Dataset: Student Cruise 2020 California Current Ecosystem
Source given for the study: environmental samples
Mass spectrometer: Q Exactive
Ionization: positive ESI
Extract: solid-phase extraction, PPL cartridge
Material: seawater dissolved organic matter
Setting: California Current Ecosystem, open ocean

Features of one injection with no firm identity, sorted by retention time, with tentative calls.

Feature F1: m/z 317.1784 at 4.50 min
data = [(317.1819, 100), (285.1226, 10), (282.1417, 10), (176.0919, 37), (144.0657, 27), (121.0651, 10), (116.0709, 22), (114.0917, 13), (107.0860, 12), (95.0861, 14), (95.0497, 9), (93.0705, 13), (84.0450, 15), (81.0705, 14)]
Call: Neutral losses: H2O + NH3 to 282.1417. Small ions: 116.0709 C5H10NO2+, 114.0917 C6H12NO+, 107.0860 C8H11+, 95.0861 C7H11+, 95.0497 C6H7O+, 93.0705 C7H9+, 84.0450 C4H6NO+, 81.0705 C6H9+. No formula scored well. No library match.

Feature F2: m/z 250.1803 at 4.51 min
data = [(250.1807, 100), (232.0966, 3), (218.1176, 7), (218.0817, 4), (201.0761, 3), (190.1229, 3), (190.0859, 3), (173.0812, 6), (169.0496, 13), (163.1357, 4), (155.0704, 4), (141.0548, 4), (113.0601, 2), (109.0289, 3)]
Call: Tentative composition C15H24NO2+.

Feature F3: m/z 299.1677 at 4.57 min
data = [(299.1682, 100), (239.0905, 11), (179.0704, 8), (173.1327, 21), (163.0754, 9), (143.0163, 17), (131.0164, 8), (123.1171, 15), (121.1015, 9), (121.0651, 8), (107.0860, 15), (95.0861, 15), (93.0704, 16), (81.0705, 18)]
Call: Tentative composition C16H27O3S+. Estimated probability 0.75.
Peak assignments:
- m/z 299.1682 precursor
- m/z 179.0704 C10H11O3+ (C6H16S lost)
- m/z 173.1327 C13H17+ (C3H10O3S lost)
- m/z 163.0754 C10H11O2+ (C6H16OS lost)
- m/z 143.0163 C6H7O2S+ (C10H20O lost)
- m/z 131.0164 C5H7O2S+ (C11H20O lost)
- m/z 123.1171 C9H15+ (C7H12O3S lost)
- m/z 121.1015 C9H13+ (C7H14O3S lost)
- m/z 121.0651 C8H9O+ (C8H18O2S lost)
- m/z 107.0860 C8H11+ (C8H16O3S lost)
- m/z 95.0861 C7H11+
- m/z 93.0704 C7H9+
- m/z 81.0705 C6H9+

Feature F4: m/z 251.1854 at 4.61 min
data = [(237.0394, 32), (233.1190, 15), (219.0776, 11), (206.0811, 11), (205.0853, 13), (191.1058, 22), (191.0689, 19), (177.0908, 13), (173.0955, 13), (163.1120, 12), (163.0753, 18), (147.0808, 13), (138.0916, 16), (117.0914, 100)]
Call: Ion formula C12H27O5+; adduct and structure open. This scan alone may not settle the call.

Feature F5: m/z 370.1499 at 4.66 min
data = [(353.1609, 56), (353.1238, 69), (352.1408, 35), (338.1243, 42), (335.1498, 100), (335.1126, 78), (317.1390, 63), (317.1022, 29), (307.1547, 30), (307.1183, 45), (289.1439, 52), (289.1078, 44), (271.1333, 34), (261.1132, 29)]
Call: Tentative composition C17H24NO8+. Estimated probability 0.89.
Peak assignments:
- m/z 353.1238 C17H21O8+ (NH3 lost)
- m/z 352.1408 C17H22NO7+ (H2O lost)
- m/z 338.1243 C16H20NO7+ (CH4O lost)
- m/z 335.1126 C17H19O7+ (H2O + NH3 lost)
- m/z 317.1022 C17H17O6+ (2 H2O + NH3 lost)
- m/z 307.1183 C16H19O6+ (CH5NO2 lost)
- m/z 289.1078 C16H17O5+ (CH7NO3 lost)
- m/z 261.1132 C15H17O4+ (C2H7NO4 lost)

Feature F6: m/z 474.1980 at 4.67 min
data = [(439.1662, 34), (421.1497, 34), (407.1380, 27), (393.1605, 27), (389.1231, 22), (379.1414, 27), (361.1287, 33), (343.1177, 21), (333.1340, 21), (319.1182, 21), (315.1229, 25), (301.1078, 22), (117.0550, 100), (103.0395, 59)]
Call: Tentative composition C21H32NO11+. This scan alone may not settle the call. Estimated probability 0.74.
Peak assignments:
- m/z 421.1497 C21H25O9+ (2 H2O + NH3 lost)
- m/z 389.1231 C20H21O8+ (CH11NO3 lost)
- m/z 361.1287 C19H21O7+ (C2H11NO4 lost)
- m/z 343.1177 C19H19O6+ (C2H13NO5 lost)
- m/z 333.1340 C18H21O6+ (C3H11NO5 lost)
- m/z 315.1229 C18H19O5+ (C3H13NO6 lost)
- m/z 117.0550 C5H9O3+
- m/z 103.0395 C4H7O3+

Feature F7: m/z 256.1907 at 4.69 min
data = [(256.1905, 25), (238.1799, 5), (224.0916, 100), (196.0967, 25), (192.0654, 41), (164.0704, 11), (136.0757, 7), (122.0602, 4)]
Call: Tentative composition C14H26NO3+. This scan alone may not settle the call. Much of the strong signal is not assigned to this ion.

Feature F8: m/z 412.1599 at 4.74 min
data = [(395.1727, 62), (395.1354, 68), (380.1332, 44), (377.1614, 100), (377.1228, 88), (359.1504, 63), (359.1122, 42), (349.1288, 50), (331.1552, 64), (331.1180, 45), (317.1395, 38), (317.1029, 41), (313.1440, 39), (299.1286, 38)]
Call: Ion C19H26NO9+, likely [M+NH4]+ of C19H22O9; structure open. Estimated probability 0.89.
Peak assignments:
- m/z 395.1354 C19H23O9+ (NH3 lost)
- m/z 349.1288 C18H21O7+ (CH5NO2 lost)
- m/z 331.1180 C18H19O6+ (CH7NO3 lost)
- m/z 317.1395 C18H21O5+ (CH5NO4 lost)
- m/z 317.1029 C17H17O6+ (C2H9NO3 lost)
- m/z 299.1286 C18H19O4+ (CH7NO5 lost)

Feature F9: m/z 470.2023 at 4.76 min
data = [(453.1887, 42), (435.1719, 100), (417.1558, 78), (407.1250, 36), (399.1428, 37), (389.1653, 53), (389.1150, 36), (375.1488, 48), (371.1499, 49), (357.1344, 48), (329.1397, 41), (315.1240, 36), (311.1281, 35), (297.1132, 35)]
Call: Ion formula C22H32NO10+; adduct and structure open. This scan alone may not settle the call.

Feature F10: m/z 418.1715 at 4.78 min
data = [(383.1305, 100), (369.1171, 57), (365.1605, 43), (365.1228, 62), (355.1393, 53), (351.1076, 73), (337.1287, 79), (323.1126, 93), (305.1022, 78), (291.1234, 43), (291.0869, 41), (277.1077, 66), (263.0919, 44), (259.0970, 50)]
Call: Ion C18H28NO10+, likely [M+NH4]+ of C18H24O10; structure open. Estimated probability 0.93.
Peak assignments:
- m/z 355.1393 C17H23O8+ (CH5NO2 lost)
- m/z 351.1076 C17H19O8+ (CH9NO2 lost)
- m/z 337.1287 C17H21O7+ (CH7NO3 lost)
- m/z 323.1126 C16H19O7+ (C2H9NO3 lost)
- m/z 305.1022 C16H17O6+ (C2H11NO4 lost)
- m/z 291.1234 C16H19O5+ (C2H9NO5 lost)
- m/z 291.0869 C15H15O6+ (C3H13NO4 lost)
- m/z 277.1077 C15H17O5+ (C3H11NO5 lost)
- m/z 259.0970 C15H15O4+ (C3H13NO6 lost)

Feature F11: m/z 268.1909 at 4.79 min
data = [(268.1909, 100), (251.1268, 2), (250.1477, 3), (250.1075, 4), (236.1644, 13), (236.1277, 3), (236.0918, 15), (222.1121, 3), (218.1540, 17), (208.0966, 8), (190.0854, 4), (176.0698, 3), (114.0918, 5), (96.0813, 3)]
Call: Neutral losses: CH4O to 236.1644. Small ions: 114.0918 C6H12NO+, 96.0813 C6H10N+. No formula scored well. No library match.

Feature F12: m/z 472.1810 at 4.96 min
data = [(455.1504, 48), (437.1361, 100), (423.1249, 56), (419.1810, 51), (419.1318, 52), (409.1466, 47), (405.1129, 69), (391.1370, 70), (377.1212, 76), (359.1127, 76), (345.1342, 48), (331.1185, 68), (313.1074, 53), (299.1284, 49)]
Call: Ion formula C21H30NO11+; adduct and structure open. Estimated probability 1.00.
Peak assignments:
- m/z 419.1810 C18H29NO10+•
- m/z 359.1127 C19H19O7+ (C2H11NO4 lost)
- m/z 345.1342 C19H21O6+ (C2H9NO5 lost)
- m/z 331.1185 C18H19O6+ (C3H11NO5 lost)
- m/z 313.1074 C18H17O5+ (C3H13NO6 lost)
- m/z 299.1284 C18H19O4+ (C3H11NO7 lost)

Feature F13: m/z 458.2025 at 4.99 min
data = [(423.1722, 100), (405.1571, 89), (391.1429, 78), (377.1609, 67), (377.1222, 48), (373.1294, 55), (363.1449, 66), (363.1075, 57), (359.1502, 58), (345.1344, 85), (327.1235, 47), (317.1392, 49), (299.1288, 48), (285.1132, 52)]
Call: Ion formula C21H32NO10+; adduct and structure open.

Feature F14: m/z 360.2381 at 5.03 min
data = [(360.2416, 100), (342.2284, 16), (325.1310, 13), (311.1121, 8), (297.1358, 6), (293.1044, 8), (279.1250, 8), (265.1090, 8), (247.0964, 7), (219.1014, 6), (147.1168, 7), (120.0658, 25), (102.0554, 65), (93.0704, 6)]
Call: Neutral losses: H2O to 342.2284. Tentative formulas, best first: C18H34NO6+, score 0.89. The first would be C18H33NO6 as [M+H]+. If C18H34NO6+: peaks explained: 342.2284 C18H32NO5+, 147.1168 C11H15+, 120.0658 C4H10NO3+, 102.0554 C4H8NO2+, 93.0704 C7H9+. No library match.

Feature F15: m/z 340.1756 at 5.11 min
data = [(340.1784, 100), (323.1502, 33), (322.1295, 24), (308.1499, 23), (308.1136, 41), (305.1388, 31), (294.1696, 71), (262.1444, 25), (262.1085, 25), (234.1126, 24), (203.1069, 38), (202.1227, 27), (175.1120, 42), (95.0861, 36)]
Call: Ion formula C17H26NO6+; adduct and structure open. Estimated probability 1.00.
Peak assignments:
- m/z 340.1784 precursor
- m/z 323.1502 C17H23O6+ (NH3 lost)
- m/z 308.1499 C16H22NO5+ (CH4O lost)
- m/z 305.1388 C17H21O5+ (H2O + NH3 lost)
- m/z 262.1444 C15H20NO3+ (C2H6O3 lost)
- m/z 262.1085 C14H16NO4+ (C3H10O2 lost)
- m/z 234.1126 C13H16NO3+ (C4H10O3 lost)
- m/z 203.1069 C13H15O2+ (C4H11NO4 lost)
- m/z 202.1227 C13H16NO+ (C4H10O5 lost)
- m/z 175.1120 C12H15O+ (C5H11NO5 lost)
- m/z 95.0861 C7H11+

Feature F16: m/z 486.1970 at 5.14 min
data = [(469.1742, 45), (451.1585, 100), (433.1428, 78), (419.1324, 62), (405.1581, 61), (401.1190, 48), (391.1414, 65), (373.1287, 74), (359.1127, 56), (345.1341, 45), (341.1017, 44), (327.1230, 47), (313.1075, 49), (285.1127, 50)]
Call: Ion C22H32NO11+, likely [M+NH4]+ of C22H28O11; structure open.

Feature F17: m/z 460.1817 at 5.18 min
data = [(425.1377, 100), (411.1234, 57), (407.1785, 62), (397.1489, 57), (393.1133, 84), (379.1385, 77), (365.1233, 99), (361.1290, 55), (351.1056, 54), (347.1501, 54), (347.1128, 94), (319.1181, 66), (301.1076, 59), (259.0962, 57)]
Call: Ion formula C20H30NO11+; adduct and structure open. Estimated probability 0.99.
Peak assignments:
- m/z 407.1785 C17H29NO10+•
- m/z 365.1233 C18H21O8+ (C2H9NO3 lost)
- m/z 361.1290 C19H21O7+ (CH9NO4 lost)
- m/z 347.1501 C19H23O6+ (CH7NO5 lost)
- m/z 347.1128 C18H19O7+ (C2H11NO4 lost)
- m/z 319.1181 C17H19O6+ (C3H11NO5 lost)
- m/z 301.1076 C17H17O5+ (C3H13NO6 lost)

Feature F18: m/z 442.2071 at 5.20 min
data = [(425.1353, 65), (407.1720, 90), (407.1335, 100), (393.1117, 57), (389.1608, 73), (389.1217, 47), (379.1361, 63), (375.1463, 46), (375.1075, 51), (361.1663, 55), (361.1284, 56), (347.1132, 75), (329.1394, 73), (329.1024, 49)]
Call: Ion C21H32NO9+, likely [M+NH4]+ of C21H28O9; structure open. Estimated probability 0.98.
Peak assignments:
- m/z 407.1720 C21H27O8+ (H2O + NH3 lost)
- m/z 389.1608 C21H25O7+ (2 H2O + NH3 lost)
- m/z 361.1663 C20H25O6+ (CH7NO3 lost)
- m/z 361.1284 C19H21O7+ (C2H11NO2 lost)
- m/z 347.1132 C18H19O7+ (C3H13NO2 lost)
- m/z 329.1394 C19H21O5+ (C2H11NO4 lost)
- m/z 329.1024 C18H17O6+ (C3H15NO3 lost)

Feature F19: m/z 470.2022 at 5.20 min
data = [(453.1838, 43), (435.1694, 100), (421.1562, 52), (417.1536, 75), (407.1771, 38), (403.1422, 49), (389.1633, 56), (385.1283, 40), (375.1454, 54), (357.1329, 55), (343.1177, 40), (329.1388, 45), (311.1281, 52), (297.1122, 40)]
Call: Ion C22H32NO10+, likely [M+NH4]+ of C22H28O10; structure open.

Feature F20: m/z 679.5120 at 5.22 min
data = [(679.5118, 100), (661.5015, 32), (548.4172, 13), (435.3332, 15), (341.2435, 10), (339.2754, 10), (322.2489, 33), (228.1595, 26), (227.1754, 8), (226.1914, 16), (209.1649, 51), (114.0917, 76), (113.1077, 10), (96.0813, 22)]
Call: Tentative composition C36H67N6O6+. Estimated probability 0.81.
Peak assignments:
- m/z 679.5118 precursor
- m/z 661.5015 C36H65N6O5+ (H2O lost)
- m/z 548.4172 C30H54N5O4+ (C6H13NO2 lost)
- m/z 435.3332 C24H43N4O3+
- m/z 341.2435 C18H33N2O4+
- m/z 339.2754 C18H35N4O2+
- m/z 322.2489 C18H32N3O2+
- m/z 228.1595 C12H22NO3+
- m/z 227.1754 C12H23N2O2+
- m/z 226.1914 C12H24N3O+
- m/z 209.1649 C12H21N2O+
- m/z 114.0917 C6H12NO+
- m/z 113.1077 C6H13N2+
- m/z 96.0813 C6H10N+

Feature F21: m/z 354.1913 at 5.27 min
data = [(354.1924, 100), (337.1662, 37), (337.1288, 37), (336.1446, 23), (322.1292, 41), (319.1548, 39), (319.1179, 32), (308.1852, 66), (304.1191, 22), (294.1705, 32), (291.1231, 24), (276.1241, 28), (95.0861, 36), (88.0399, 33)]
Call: Ion C18H28NO6+, likely [M+H]+ of C18H27NO6; structure open. Estimated probability 0.78.
Peak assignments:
- m/z 354.1924 precursor
- m/z 337.1662 C18H25O6+ (NH3 lost)
- m/z 319.1548 C18H23O5+ (H2O + NH3 lost)
- m/z 294.1705 C16H24NO4+ (C2H4O2 lost)
- m/z 291.1231 C16H19O5+ (C2H9NO lost)
- m/z 276.1241 C15H18NO4+ (C3H10O2 lost)
- m/z 95.0861 C7H11+
- m/z 88.0399 C3H6NO2+

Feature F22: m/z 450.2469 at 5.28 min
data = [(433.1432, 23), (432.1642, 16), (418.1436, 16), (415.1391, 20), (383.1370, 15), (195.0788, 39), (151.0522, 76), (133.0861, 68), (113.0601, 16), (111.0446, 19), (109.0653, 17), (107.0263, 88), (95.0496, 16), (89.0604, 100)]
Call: Small ions: 133.0861 C6H13O3+, 113.0601 C6H9O2+, 111.0446 C6H7O2+, 109.0653 C7H9O+, 95.0496 C6H7O+, 89.0604 C4H9O2+. No formula scored well. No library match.

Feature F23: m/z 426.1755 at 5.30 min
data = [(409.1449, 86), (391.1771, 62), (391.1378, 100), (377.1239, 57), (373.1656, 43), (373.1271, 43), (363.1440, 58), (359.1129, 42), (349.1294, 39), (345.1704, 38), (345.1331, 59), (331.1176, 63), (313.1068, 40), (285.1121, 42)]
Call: Ion formula C20H28NO9+; adduct and structure open. Estimated probability 1.00.
Peak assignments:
- m/z 377.1239 C19H21O8+ (CH7NO lost)
- m/z 363.1440 C19H23O7+ (CH5NO2 lost)
- m/z 359.1129 C19H19O7+ (CH9NO2 lost)
- m/z 349.1294 C18H21O7+ (C2H7NO2 lost)
- m/z 331.1176 C18H19O6+ (C2H9NO3 lost)
- m/z 285.1121 C17H17O4+ (C3H11NO5 lost)

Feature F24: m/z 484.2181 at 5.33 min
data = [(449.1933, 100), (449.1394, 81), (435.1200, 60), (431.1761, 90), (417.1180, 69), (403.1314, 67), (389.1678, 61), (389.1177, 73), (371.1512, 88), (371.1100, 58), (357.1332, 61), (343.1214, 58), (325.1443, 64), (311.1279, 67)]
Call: Ion formula C23H34NO10+; adduct and structure open.

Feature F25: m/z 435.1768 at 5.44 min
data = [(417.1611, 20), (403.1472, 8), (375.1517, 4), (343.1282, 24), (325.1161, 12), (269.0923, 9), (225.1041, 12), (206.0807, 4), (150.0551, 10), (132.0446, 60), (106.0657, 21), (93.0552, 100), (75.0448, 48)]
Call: Ion C21H27N2O8+, likely [M+H]+ of C21H26N2O8; structure open. Class: Benzene and substituted derivatives. Estimated probability 0.84.
Peak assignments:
- m/z 343.1282 C15H21NO8+•
- m/z 325.1161 C15H19NO7+•
- m/z 269.0923 C15H13N2O3+ (C6H14O5 lost)
- m/z 150.0551 C8H8NO2+
- m/z 132.0446 C8H6NO+
- m/z 106.0657 C7H8N+
- m/z 93.0552 C3H9O3+
- m/z 75.0448 C3H7O2+
Structure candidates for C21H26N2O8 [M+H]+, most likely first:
- O=C(Nc1ccc(Cc2ccc(NC(=O)OCC(O)CO)cc2)cc1)OCC(O)CO (in silico) 20%
- O=C(Nc1ccc(Cc2ccc(NC(=O)OC(CO)CO)cc2)cc1)OC(CO)CO 3%
- other 77%

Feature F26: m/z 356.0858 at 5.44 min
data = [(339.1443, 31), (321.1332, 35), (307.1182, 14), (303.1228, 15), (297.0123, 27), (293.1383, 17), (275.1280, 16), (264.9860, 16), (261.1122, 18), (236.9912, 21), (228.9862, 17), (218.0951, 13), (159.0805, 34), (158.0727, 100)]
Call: Neutral losses: C3H9N to 297.0123. Small ions: 159.0805 C11H11O+. No formula scored well. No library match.

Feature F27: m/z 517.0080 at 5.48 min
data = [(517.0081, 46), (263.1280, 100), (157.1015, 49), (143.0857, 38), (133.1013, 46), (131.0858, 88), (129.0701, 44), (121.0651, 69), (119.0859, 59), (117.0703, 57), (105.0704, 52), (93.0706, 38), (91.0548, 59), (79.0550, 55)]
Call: Small ions: 157.1015 C12H13+, 143.0857 C11H11+, 133.1013 C10H13+, 131.0858 C10H11+, 129.0701 C10H9+, 121.0651 C8H9O+, 119.0859 C9H11+, 117.0703 C9H9+, 105.0704 C8H9+, 93.0706 C7H9+, 91.0548 C7H7+, 79.0550 C6H7+. No formula scored well. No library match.

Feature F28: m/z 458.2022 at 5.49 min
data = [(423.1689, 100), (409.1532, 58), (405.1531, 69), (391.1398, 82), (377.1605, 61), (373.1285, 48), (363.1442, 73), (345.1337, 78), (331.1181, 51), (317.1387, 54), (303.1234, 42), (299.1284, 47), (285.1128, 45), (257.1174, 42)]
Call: Ion C21H32NO10+, likely [M+NH4]+ of C21H28O10; structure open. Estimated probability 0.96.
Peak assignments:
- m/z 391.1398 C20H23O8+ (CH9NO2 lost)
- m/z 377.1605 C20H25O7+ (CH7NO3 lost)
- m/z 373.1285 C20H21O7+ (CH11NO3 lost)
- m/z 363.1442 C19H23O7+ (C2H9NO3 lost)
- m/z 345.1337 C19H21O6+ (C2H11NO4 lost)
- m/z 331.1181 C18H19O6+ (C3H13NO4 lost)
- m/z 317.1387 C18H21O5+ (C3H11NO5 lost)
- m/z 299.1284 C18H19O4+ (C3H13NO6 lost)

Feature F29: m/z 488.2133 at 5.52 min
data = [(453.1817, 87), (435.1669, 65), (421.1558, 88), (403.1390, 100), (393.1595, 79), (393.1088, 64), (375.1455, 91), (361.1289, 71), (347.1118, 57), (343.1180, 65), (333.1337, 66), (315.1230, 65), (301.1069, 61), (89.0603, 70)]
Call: Tentative composition C22H34NO11+. Another ion of the same compound would help confirm this.
